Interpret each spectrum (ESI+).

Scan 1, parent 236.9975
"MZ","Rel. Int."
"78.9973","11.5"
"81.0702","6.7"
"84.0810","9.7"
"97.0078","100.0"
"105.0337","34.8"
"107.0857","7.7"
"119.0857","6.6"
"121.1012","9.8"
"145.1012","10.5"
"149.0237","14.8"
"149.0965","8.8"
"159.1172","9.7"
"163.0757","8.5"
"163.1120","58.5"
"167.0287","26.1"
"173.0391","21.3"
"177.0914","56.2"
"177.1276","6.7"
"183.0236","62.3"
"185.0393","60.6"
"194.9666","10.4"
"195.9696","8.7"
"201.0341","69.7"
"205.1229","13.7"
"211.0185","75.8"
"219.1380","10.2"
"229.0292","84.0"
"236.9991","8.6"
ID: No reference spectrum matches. Formula: undetermined. Retention 535 s.

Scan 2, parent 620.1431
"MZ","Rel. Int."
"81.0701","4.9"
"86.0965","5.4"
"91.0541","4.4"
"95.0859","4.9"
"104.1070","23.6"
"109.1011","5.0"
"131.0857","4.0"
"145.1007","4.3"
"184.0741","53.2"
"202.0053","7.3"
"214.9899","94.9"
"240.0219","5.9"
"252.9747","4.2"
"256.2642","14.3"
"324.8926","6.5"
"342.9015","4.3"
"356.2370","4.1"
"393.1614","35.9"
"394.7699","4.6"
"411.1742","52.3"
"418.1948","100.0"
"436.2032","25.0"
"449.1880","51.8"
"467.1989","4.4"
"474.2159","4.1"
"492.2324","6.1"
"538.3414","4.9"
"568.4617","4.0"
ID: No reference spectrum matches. Formula: undetermined. Fragments with one fitting formula: 109.1011 C8H13+, 104.1070 C5H14NO+, 86.0965 C5H12N+. Possible markers: 104.1070 (choline). Retention 553 s.

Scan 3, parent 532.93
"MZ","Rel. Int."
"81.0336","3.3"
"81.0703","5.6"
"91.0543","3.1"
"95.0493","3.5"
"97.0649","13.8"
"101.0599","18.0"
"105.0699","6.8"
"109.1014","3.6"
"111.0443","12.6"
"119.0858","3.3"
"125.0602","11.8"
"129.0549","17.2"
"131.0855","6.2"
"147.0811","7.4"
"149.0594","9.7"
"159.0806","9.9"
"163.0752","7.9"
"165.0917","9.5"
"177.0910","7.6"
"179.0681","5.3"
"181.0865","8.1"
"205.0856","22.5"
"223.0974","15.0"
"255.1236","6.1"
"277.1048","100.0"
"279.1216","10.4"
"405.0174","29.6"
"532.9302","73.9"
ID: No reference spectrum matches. Formula: undetermined. Fragments with one fitting formula: 131.0855 C10H11+, 129.0549 C6H9O3+, 125.0602 C7H9O2+, 111.0443 C6H7O2+, 105.0699 C8H9+, 101.0599 C5H9O2+, 97.0649 C6H9O+, 81.0703 C6H9+. Retention 545 s.

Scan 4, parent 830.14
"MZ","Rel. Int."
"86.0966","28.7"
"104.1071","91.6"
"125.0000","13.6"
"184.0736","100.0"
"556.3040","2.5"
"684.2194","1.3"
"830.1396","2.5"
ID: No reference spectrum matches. Formula: undetermined. Fragments with one fitting formula: 104.1071 C5H14NO+, 86.0966 C5H12N+. Possible markers: 104.1071 (choline). Retention 526 s.

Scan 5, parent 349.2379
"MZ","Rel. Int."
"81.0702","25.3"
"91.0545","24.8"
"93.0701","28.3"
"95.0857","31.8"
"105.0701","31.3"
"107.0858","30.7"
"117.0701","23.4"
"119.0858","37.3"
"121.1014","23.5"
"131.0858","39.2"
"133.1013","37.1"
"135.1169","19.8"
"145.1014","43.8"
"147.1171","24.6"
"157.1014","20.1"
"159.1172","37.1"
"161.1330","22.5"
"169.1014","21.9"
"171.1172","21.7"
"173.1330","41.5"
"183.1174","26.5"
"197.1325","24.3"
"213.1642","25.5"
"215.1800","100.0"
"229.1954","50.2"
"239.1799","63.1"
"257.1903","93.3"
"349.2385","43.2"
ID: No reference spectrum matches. Formula: undetermined. Fragments with one fitting formula: 173.1330 C13H17+, 171.1172 C13H15+, 161.1330 C12H17+, 159.1172 C12H15+, 157.1014 C12H13+, 147.1171 C11H15+, 145.1014 C11H13+, 135.1169 C10H15+, 133.1013 C10H13+, 131.0858 C10H11+, 121.1014 C9H13+, 119.0858 C9H11+, 117.0701 C9H9+, 107.0858 C8H11+, 105.0701 C8H9+, 95.0857 C7H11+, 93.0701 C7H9+, 91.0545 C7H7+, 81.0702 C6H9+. Possible markers: 91.0545 (benzyl or tropylium). Retention 557 s.

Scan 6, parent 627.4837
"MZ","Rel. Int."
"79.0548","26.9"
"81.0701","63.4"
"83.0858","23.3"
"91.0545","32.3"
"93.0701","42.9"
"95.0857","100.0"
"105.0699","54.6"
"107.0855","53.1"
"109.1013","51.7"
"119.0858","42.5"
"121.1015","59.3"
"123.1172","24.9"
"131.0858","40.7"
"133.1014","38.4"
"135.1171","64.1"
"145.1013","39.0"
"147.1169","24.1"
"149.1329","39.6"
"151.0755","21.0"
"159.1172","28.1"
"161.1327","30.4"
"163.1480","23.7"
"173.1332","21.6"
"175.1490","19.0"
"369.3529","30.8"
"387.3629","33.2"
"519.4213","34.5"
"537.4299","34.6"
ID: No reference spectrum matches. Formula: undetermined. Fragments with one fitting formula: 173.1332 C13H17+, 163.1480 C12H19+, 161.1327 C12H17+, 159.1172 C12H15+, 149.1329 C11H17+, 147.1169 C11H15+, 145.1013 C11H13+, 135.1171 C10H15+, 133.1014 C10H13+, 131.0858 C10H11+, 123.1172 C9H15+, 121.1015 C9H13+, 119.0858 C9H11+, 109.1013 C8H13+, 107.0855 C8H11+, 105.0699 C8H9+, 95.0857 C7H11+, 93.0701 C7H9+, 91.0545 C7H7+, 83.0858 C6H11+, 81.0701 C6H9+, 79.0548 C6H7+. Possible markers: 91.0545 (benzyl or tropylium). Retention 518 s.

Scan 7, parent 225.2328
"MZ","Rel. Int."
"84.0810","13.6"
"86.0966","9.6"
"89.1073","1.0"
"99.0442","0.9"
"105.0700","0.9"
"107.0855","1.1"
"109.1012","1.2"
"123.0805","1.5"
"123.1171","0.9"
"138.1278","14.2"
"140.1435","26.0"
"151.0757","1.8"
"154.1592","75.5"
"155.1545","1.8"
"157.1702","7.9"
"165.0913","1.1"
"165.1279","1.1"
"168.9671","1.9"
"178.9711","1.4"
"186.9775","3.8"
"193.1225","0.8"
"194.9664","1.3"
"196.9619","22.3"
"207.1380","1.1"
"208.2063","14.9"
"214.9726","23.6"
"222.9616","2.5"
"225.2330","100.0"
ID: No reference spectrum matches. Formula: undetermined. Fragments with one fitting formula: 157.1702 C9H21N2+, 154.1592 C10H20N+, 140.1435 C9H18N+, 138.1278 C9H16N+, 86.0966 C5H12N+, 84.0810 C5H10N+. Possible markers: 84.0810 (lysine or pipecolate immonium). Retention 522 s.

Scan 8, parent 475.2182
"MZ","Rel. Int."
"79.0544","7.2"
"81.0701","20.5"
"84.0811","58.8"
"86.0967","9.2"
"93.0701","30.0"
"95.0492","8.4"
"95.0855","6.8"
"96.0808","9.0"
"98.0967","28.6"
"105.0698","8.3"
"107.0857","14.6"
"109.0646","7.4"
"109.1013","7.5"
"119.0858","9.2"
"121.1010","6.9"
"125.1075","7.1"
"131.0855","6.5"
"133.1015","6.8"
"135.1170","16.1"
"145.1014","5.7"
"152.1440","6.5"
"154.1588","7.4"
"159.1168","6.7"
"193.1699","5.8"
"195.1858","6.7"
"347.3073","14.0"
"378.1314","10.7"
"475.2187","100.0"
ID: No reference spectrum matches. Formula: undetermined. Fragments with one fitting formula: 159.1168 C12H15+, 154.1588 C10H20N+, 152.1440 C10H18N+, 145.1014 C11H13+, 135.1170 C10H15+, 133.1015 C10H13+, 131.0855 C10H11+, 125.1075 C7H13N2+, 121.1010 C9H13+, 119.0858 C9H11+, 109.1013 C8H13+, 107.0857 C8H11+, 105.0698 C8H9+, 98.0967 C6H12N+, 96.0808 C6H10N+, 95.0855 C7H11+, 93.0701 C7H9+, 86.0967 C5H12N+, 84.0811 C5H10N+, 81.0701 C6H9+, 79.0544 C6H7+. Possible markers: 86.0967 (leucine or isoleucine immonium), 84.0811 (lysine or pipecolate immonium). Retention 521 s.

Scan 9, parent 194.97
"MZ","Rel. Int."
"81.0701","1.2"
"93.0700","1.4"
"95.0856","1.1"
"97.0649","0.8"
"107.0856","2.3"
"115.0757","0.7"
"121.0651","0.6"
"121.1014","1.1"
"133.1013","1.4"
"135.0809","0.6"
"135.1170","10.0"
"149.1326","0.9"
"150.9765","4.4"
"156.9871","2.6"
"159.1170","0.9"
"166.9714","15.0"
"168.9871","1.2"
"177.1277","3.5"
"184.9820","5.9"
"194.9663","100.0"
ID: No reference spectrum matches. Formula: undetermined. Retention 549 s.

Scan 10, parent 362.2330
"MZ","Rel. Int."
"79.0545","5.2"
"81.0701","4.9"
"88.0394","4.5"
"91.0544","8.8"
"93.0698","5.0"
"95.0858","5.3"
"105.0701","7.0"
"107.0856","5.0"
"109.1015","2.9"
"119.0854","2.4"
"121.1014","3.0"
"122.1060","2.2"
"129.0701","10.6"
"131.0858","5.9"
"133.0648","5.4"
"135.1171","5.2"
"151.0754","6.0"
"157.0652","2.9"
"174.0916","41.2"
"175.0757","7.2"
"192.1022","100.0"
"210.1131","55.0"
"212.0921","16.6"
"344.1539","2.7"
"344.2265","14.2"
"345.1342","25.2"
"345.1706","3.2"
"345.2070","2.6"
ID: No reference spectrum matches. Formula: undetermined. Fragments with one fitting formula: 135.1171 C10H15+, 131.0858 C10H11+, 129.0701 C10H9+, 105.0701 C8H9+, 95.0858 C7H11+, 91.0544 C7H7+, 79.0545 C6H7+. Retention 556 s.

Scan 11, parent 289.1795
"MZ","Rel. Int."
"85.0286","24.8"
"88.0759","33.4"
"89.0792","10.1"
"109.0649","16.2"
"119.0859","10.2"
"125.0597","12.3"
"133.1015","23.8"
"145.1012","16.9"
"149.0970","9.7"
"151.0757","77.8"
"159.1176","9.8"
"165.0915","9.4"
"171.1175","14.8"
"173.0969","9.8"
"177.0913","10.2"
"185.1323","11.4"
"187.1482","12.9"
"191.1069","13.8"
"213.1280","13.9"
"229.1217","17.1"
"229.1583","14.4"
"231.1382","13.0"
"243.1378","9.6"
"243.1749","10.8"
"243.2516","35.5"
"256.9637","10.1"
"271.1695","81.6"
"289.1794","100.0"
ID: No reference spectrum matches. Formula: undetermined. Fragments with one fitting formula: 171.1175 C13H15+, 159.1176 C12H15+, 149.0970 C10H13O+, 145.1012 C11H13+, 133.1015 C10H13+, 119.0859 C9H11+, 109.0649 C7H9O+, 88.0759 C4H10NO+, 85.0286 C4H5O2+. Retention 523 s.

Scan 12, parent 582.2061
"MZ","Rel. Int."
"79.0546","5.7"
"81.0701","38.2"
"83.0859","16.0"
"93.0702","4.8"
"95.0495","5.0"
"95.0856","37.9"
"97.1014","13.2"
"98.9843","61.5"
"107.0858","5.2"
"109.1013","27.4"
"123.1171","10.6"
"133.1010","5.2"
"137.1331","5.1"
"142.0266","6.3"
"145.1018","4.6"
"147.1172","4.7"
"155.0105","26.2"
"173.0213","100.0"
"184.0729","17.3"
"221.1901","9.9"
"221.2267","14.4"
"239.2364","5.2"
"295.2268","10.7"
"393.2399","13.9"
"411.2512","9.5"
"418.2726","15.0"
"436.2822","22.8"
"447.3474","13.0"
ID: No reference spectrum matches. Formula: undetermined. Fragments with one fitting formula: 137.1331 C10H17+, 133.1010 C10H13+, 123.1171 C9H15+, 109.1013 C8H13+, 107.0858 C8H11+, 97.1014 C7H13+, 95.0856 C7H11+, 83.0859 C6H11+, 81.0701 C6H9+, 79.0546 C6H7+. Retention 547 s.

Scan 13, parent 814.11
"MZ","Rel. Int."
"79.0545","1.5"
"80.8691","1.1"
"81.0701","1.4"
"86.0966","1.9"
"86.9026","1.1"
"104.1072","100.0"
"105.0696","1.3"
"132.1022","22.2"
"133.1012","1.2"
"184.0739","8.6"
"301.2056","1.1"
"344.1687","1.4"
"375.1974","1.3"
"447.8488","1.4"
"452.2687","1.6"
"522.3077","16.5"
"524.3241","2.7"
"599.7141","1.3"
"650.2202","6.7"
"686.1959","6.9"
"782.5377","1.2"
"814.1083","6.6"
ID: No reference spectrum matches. Formula: undetermined. Fragments with one fitting formula: 132.1022 C6H14NO2+, 104.1072 C5H14NO+. Possible markers: 104.1072 (choline). Retention 558 s.

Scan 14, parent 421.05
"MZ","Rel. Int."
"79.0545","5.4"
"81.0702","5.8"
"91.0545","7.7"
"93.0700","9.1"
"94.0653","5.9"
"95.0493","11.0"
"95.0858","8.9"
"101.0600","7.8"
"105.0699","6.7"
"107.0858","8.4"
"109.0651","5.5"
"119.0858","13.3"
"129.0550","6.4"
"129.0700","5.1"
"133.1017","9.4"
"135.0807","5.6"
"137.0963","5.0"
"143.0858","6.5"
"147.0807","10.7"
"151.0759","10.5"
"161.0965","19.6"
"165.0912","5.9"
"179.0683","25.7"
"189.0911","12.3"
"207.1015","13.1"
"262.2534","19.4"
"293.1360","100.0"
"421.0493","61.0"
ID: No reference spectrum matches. Formula: undetermined. Fragments with one fitting formula: 143.0858 C11H11+, 137.0963 C9H13O+, 135.0807 C9H11O+, 133.1017 C10H13+, 129.0700 C10H9+, 129.0550 C6H9O3+, 119.0858 C9H11+, 109.0651 C7H9O+, 107.0858 C8H11+, 105.0699 C8H9+, 101.0600 C5H9O2+, 95.0858 C7H11+, 95.0493 C6H7O+, 94.0653 C6H8N+, 93.0700 C7H9+, 91.0545 C7H7+, 81.0702 C6H9+, 79.0545 C6H7+. Retention 522 s.

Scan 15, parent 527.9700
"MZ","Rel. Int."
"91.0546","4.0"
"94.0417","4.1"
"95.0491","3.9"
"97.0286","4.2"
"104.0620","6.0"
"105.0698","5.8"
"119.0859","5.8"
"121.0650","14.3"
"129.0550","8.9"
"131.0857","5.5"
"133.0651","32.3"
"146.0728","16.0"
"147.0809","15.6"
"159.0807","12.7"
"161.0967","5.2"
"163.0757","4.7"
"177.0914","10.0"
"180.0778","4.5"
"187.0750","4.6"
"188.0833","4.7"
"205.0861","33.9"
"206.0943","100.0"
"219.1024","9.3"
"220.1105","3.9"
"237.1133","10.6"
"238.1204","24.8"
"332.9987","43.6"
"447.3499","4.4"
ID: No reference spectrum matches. Formula: undetermined. Fragments with one fitting formula: 131.0857 C10H11+, 129.0550 C6H9O3+, 121.0650 C8H9O+, 119.0859 C9H11+, 105.0698 C8H9+. Retention 546 s.

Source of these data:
Source given for the study: Pseudonitzschia
Instrument: Q-Exactive
Study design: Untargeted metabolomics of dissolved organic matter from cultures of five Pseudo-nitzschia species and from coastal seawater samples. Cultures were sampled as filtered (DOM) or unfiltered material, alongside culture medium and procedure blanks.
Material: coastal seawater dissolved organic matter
Extract: unfiltered
Setting: coastal seawater site
Project: Pseudonitzschia Metabolomes
